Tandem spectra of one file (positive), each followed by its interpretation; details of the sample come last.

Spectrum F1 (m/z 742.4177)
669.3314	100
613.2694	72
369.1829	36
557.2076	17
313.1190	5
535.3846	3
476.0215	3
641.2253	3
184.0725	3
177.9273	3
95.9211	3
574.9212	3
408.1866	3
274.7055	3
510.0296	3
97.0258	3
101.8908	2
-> Tentative formulas, best first: C38H66NO9P2+, score 0.10. RT = 497 s

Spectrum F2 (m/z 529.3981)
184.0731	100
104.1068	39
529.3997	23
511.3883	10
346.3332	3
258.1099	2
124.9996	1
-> Mass differences fit H2O to 511.3883. Tentative formulas, best first: C32H53N2O4+, score 0.77. The first would be C32H52N2O4 as [M+H]+. Under C32H53N2O4+: fragments: 511.3883 C32H51N2O3+, 104.1068 C5H14NO+. RT = 507 s

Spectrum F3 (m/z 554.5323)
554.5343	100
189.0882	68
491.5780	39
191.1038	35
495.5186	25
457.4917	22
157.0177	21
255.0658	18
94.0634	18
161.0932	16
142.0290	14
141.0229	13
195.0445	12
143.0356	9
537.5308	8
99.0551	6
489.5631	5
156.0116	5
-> Small ions: 99.0551 C4H7N2O+. RT = 553 s

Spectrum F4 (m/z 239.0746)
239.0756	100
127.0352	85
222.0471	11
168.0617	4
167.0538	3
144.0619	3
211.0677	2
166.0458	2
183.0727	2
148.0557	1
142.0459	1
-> Tentative formulas, best first: C7H12N4NaO4+, score 0.10. RT = 606 s

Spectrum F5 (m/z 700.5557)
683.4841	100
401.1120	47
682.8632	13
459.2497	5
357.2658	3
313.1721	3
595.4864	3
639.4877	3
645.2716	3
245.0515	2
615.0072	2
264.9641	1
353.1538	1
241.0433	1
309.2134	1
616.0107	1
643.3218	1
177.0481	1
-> Composition C36H78NO11+; not identified further. This scan alone may not settle the call. Some main peaks are unassigned, so the spectrum may be mixed. RT = 610 s

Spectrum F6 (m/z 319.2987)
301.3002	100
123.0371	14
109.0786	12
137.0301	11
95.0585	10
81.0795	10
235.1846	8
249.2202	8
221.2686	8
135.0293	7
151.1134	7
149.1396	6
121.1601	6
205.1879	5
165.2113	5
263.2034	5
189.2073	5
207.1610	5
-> Composition C22H39O+; not identified further. This scan alone may not settle the call. Some main peaks are unassigned, so the spectrum may be mixed. RT = 720 s

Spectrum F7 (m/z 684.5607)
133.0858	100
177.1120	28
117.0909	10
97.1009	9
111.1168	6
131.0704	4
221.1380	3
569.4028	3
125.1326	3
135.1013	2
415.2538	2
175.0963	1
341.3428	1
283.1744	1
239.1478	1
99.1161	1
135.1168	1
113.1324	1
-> Tentatively CCCCCCCCCCCCCCCCCCOCCOCCOCCOCCOCCOCCOCCOCCOCCO or a related isomer (C36H74O10, [M+NH4]+). Class: Organooxygen compounds. RT = 737 s.
Possible structures for C36H74O10 [M+NH4]+ (probability): CCCCCCCCCCCCCCCCCCOCCOCCOCCOCCOCCOCCOCCOCCOCCO 0.62; not listed 0.38
Peaks: 97.1009 C7H13+; 111.1168 C8H15+; 117.0909 C6H13O2+

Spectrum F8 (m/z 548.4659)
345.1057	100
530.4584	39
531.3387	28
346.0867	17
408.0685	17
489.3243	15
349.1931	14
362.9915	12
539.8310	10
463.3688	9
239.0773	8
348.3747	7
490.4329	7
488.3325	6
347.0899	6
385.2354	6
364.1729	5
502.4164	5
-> Tentative composition C34H62NO4+. Some main peaks are unassigned, so the spectrum may be mixed. RT = 923 s

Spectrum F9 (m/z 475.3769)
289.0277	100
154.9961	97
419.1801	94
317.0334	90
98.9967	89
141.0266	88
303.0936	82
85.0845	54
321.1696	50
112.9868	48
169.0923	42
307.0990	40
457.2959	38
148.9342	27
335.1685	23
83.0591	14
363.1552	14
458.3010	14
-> Tentative composition C30H51O4+. This scan alone may not settle the call. Some main peaks are unassigned, so the spectrum may be mixed. RT = 1037 s

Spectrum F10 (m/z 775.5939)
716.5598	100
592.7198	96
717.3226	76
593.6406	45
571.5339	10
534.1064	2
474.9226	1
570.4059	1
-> Likely the lipid PC 34:2 (C42H80NO8P, [M+NH4]+). Some main peaks are unassigned, so the spectrum may be mixed. RT = 1160 s

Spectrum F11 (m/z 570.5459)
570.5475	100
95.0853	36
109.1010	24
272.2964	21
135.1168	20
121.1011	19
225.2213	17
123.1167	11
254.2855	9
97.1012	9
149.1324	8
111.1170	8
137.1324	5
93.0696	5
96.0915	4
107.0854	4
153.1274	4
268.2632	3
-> Small ions: 153.1274 C10H17O+, 149.1324 C11H17+, 137.1324 C10H17+, 135.1168 C10H15+, 123.1167 C9H15+, 121.1011 C9H13+, 111.1170 C8H15+, 109.1010 C8H13+, 107.0854 C8H11+, 97.1012 C7H13+, 95.0853 C7H11+, 93.0696 C7H9+. RT = 1256 s

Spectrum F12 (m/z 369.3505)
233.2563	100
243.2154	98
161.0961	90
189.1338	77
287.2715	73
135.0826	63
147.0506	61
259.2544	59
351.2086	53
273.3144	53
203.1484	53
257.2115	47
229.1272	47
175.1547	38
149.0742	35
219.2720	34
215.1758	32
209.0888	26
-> Composition C27H45+; not identified further. This scan alone may not settle the call. Some main peaks are unassigned, so the spectrum may be mixed. RT = 1438 s

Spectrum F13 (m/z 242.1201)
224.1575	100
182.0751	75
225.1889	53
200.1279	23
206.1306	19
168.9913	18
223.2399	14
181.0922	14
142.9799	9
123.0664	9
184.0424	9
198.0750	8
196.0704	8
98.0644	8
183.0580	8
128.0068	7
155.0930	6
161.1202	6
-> No annotation. RT = 1462 s

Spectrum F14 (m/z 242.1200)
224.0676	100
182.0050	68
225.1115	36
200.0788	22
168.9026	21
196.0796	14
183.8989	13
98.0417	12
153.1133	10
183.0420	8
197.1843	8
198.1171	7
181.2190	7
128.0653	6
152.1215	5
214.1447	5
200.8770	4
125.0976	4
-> Mass differences fit C2H6O to 196.0796. Small ions: 153.1133 C7H13N4+. RT = 1557 s

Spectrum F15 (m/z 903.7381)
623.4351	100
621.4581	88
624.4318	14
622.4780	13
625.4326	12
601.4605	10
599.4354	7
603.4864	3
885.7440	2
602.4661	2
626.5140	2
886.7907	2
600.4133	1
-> Composition C57H100NaO6+; not identified further. This scan alone may not settle the call. Some main peaks are unassigned, so the spectrum may be mixed. RT = 1636 s

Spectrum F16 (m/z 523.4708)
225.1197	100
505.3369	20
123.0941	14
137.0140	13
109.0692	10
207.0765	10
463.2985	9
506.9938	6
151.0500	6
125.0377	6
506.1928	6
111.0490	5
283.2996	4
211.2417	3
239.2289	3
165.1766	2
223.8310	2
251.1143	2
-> Composition C33H63O4+; not identified further. This scan alone may not settle the call. RT = 1666 s

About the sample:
Organism or sample type: Homo sapiens
Instrument: LTQ Velos ETD
Material: cerebrospinal fluid
Method: lipidomics LC-MS/MS positive mode
Clinical group: undiagnosed disease patient or family member
Study: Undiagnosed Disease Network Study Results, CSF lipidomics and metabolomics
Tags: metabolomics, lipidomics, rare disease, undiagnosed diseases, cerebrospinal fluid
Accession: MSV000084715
